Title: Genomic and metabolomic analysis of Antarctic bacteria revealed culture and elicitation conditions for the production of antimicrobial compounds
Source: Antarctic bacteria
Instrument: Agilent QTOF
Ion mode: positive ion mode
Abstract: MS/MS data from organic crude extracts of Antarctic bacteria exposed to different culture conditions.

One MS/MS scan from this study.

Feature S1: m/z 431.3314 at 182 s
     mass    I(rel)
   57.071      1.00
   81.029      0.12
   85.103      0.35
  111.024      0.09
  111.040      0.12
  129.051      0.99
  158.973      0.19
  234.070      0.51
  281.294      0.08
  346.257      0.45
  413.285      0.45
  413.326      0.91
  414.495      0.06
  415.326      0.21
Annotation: Ion formula probably C24H47O6+. A better scan would help confirm this.
